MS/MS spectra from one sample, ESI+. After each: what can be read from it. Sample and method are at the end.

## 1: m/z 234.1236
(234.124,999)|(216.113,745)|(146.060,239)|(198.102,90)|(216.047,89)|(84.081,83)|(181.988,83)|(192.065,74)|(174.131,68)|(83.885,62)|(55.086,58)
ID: Ion formula probably C12H16N3O2+. (p = 0.51). Retention time: 137 s.
Fragment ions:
84.081: C5H10N+
146.060: C9H8NO+ (loss of C3H8N2O)
198.102: C12H12N3+ (loss of 2 H2O)
216.113: C12H14N3O+ (loss of H2O)
234.124: C12H16N3O2+ (precursor)

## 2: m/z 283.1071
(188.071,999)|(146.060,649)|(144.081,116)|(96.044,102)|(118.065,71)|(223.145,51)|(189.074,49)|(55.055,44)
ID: Ion formula C16H15N2O3+; adduct and structure open. A better scan would help confirm this. (p = 0.91). Retention time: 136 s.
Fragment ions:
55.055: C4H7+
96.044: C5H6NO+
118.065: C8H8N+
144.081: C10H10N+
146.060: C9H8NO+
188.071: C11H10NO2+ (loss of C5H5NO)
Possible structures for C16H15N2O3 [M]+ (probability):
O=C(O)C(Cc1c[nH]c2ccccc12)[n+]1cccc(O)c1 (in silico) (0.18)
other (0.82)

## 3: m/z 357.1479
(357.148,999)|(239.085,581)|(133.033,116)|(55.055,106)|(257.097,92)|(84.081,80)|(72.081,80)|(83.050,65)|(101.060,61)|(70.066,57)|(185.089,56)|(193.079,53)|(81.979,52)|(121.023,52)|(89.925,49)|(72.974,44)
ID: Low-mass fragments fit 84.081 C5H10N+, 83.050 C5H7O+, 72.081 C4H10N+, 70.066 C4H8N+, 55.055 C4H7+. Candidate ion formulas, none certain: C16H25N2O5S+ (score 0.39, explains 79%). Retention time: 132 s.

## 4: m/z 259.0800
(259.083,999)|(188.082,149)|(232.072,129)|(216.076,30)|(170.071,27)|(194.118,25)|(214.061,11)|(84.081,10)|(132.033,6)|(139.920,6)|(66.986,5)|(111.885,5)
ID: C12H11N4O3+; most likely C12H10N4O3 as [M+H]+. No structure assigned. (p = 0.72). Retention time: 141 s.
Fragment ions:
170.071: C10H8N3+ (loss of C2H3NO3)
188.082: C10H10N3O+ (loss of C2HNO2)
214.061: C11H8N3O2+ (loss of CH3NO)
216.076: C11H10N3O2+ (loss of HNCO)
232.072: C11H10N3O3+ (loss of HCN)
259.083: C12H11N4O3+ (precursor)

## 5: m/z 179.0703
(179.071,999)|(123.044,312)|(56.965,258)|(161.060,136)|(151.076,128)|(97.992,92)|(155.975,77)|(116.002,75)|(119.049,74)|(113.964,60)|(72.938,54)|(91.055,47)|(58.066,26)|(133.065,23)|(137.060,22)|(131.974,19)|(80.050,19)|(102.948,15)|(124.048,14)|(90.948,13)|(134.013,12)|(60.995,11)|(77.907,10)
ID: C10H11O3+; most likely C10H10O3 as [M+H]+. No structure assigned. (p = 0.75). Retention time: 134 s.
Fragment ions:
91.055: C7H7+ (loss of C3H4O3)
119.049: C8H7O+ (loss of C2H4O2)
123.044: C7H7O2+ (loss of C3H4O)
133.065: C9H9O+ (loss of CH2O2)
137.060: C8H9O2+ (loss of C2H2O)
151.076: C9H11O2+ (loss of CO)
161.060: C10H9O2+ (loss of H2O)
179.071: C10H11O3+ (precursor)
Possible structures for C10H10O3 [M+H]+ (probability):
5,6-dihydroxy-2-methyl-2,3-dihydroinden-1-one, CC1Cc2cc(O)c(O)cc2C1=O (0.09)
Coniferyl aldehyde, COc1cc(C=CC=O)ccc1O (0.05)
other (0.86)

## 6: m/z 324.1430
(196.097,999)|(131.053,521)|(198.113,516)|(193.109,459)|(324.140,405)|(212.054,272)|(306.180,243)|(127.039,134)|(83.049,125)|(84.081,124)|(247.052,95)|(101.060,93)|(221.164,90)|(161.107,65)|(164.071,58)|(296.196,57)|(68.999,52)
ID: Ion formula probably C16H22NO6+. (p = 0.78). Retention time: 139 s.
Fragment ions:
83.049: C5H7O+
84.081: C5H10N+
101.060: C5H9O2+
127.039: C6H7O3+
164.071: C9H10NO2+
196.097: C10H14NO3+
198.113: C10H16NO3+

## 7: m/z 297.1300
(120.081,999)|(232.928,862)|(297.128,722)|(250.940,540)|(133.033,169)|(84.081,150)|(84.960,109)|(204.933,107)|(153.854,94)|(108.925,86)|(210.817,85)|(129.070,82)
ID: Low-mass fragments fit 129.070 C10H9+, 84.081 C5H10N+. Retention time: 132 s.

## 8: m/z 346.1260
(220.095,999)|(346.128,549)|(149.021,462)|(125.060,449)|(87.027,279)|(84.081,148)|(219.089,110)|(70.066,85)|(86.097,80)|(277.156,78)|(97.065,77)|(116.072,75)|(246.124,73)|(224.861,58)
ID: Ion formula probably C16H21NNaO6+. (p = 0.69). Retention time: 139 s.
Fragment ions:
70.066: C4H8N+
84.081: C5H10N+
86.097: C5H12N+
97.065: C6H9O+
116.072: C5H10NO2+
125.060: C7H9O2+
149.021: C6H6NaO3+
219.089: C12H13NO3+•
220.095: C10H15NNaO3+
346.128: C16H21NNaO6+ (precursor)

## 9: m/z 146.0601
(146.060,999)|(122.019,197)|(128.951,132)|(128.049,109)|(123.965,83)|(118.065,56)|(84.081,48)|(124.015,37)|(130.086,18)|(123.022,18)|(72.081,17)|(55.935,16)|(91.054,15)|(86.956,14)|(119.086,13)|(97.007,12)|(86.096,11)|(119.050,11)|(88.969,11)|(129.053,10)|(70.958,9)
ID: Ion formula C9H8NO+; adduct and structure open. A better scan would help confirm this. Retention time: 137 s.

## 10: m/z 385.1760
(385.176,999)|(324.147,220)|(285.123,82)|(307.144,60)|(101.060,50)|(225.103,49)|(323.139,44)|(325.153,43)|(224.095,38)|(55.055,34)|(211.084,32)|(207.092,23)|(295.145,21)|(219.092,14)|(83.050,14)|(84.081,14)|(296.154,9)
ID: Candidate ion formulas, none certain: C21H25N2O5+ (score 0.83, explains 92%). If right, neutral C21H24N2O5, [M+H]+. If C21H25N2O5+: main product ions: 323.139 C19H19N2O3+, 307.144 C19H19N2O2+, 295.145 C18H19N2O2+, 285.123 C16H17N2O3+, 225.103 C14H13N2O+, 219.092 C15H11N2+, 207.092 C14H11N2+, 101.060 C5H9O2+, 84.081 C5H10N+, 83.050 C5H7O+, 55.055 C4H7+. Retention time: 133 s.

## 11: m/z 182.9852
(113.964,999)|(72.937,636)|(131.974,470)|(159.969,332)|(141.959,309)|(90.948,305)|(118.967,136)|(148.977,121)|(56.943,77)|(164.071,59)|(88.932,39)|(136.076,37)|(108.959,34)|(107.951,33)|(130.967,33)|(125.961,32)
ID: Likely inorganic or metal-containing ion. (p = 0.80). Retention time: 132 s.

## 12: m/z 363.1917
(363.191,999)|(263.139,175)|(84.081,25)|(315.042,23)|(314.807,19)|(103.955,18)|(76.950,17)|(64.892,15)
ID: C19H27N2O5+; most likely C19H26N2O5 as [M+H]+. No structure assigned. (p = 0.71). Retention time: 132 s.
Fragment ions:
84.081: C5H10N+
263.139: C14H19N2O3+
363.191: C19H27N2O5+ (precursor)
Possible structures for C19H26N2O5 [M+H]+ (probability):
CC(C)(C)OC(=O)N1CCCC1CNC(=O)C1COc2ccccc2O1 (0.17)
CC(C)(C)OC(=O)NC(Cc1ccccc1)C(=O)N1CCCC1C(=O)O (0.05)
CC(C)(C)OC(=O)N1CCCC1C(=O)NC(Cc1ccccc1)C(=O)O (0.03)
other (0.75)

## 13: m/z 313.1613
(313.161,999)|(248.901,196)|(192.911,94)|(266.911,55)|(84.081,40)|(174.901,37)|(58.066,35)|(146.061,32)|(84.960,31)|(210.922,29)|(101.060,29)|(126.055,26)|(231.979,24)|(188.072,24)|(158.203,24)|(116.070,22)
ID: Low-mass fragments fit 116.070 C5H10NO2+, 84.081 C5H10N+, 58.066 C3H8N+. Retention time: 135 s.

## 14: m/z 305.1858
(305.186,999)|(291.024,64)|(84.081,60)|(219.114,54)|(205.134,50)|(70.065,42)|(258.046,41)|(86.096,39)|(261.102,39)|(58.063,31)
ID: Ion formula probably C17H25N2O3+. (p = 0.82). Retention time: 137 s.
Fragment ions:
70.065: C4H8N+
84.081: C5H10N+
86.096: C5H12N+
205.134: C12H17N2O+
219.114: C12H15N2O2+ (loss of C5H10O)
305.186: C17H25N2O3+ (precursor)
Possible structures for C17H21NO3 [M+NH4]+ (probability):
galanthamine, COc1ccc2c3c1OC1CC(O)C=CC31CCN(C)C2 (0.30)
other (0.70)

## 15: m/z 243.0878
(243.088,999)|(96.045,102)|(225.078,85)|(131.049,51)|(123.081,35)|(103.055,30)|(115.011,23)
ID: Ion formula probably C12H11N4O2+. (p = 0.51). Retention time: 135 s.
Fragment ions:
96.045: C5H6NO+
103.055: C8H7+
131.049: C9H7O+
225.078: C12H9N4O+ (loss of H2O)
243.088: C12H11N4O2+ (precursor)

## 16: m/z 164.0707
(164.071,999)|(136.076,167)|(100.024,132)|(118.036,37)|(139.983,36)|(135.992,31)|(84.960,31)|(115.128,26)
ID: Ion formula C9H10NO2+; adduct and structure open. A better scan would help confirm this. Retention time: 138 s.

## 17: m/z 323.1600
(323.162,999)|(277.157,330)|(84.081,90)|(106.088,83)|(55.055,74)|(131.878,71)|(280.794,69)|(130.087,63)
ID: Ion formula probably C16H23N2O5+. A better scan would help confirm this. Retention time: 136 s.

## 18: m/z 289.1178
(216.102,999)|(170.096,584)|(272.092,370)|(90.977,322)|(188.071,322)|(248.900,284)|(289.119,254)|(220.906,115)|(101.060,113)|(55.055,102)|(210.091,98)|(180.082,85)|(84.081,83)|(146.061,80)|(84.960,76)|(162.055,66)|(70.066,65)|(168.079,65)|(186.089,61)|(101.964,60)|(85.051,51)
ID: [M+H]+ of C15H16N2O4; best candidate, uncertain: O=C(O)CCC1NC(C(=O)O)Cc2c1[nH]c1ccccc21. Class: Harmala alkaloids. (p = 0.54). Retention time: 138 s.
Fragment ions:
55.055: C4H7+
70.066: C4H8N+
84.081: C5H10N+
101.060: C5H9O2+
146.061: C9H8NO+
162.055: C9H8NO2+
170.096: C12H12N+
180.082: C13H10N+
188.071: C11H10NO2+
210.091: C14H12NO+ (loss of CH5NO3)
216.102: C13H14NO2+ (loss of C2H3NO2)
272.092: C15H14NO4+ (loss of NH3)
289.119: C15H17N2O4+ (precursor)
Possible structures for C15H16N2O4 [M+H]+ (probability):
O=C(O)CCC1NC(C(=O)O)Cc2c1[nH]c1ccccc21 (0.54)
O=C(O)CCC1(C(=O)O)NCCc2c1[nH]c1ccccc21 (0.04)
other (0.42)

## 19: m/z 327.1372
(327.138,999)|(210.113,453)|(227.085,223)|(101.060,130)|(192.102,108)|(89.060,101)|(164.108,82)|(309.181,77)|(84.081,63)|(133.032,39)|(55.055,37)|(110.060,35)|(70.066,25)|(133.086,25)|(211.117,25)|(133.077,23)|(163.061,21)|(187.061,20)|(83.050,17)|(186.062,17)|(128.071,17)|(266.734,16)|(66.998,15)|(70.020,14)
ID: Low-mass fragments fit 164.108 C10H14NO+, 133.086 C6H13O3+, 110.060 C6H8NO+, 101.060 C5H9O2+, 89.060 C4H9O2+, 84.081 C5H10N+, 70.066 C4H8N+, 55.055 C4H7+. Candidate ion formulas, none certain: C15H23N2O4S+ (score 0.30, explains 82%). Retention time: 137 s.

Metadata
Sample origin: Rattus norvegicus
MS platform: Q Exactive
Preparation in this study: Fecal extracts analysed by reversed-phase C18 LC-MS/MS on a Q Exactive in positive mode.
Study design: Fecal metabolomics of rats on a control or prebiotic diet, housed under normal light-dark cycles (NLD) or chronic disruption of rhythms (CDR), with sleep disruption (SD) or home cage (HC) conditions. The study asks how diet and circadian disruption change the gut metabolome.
Sample metadata: treatment: control diet; material: feces
Project: ONR Primary - Rat - fecal
Accession: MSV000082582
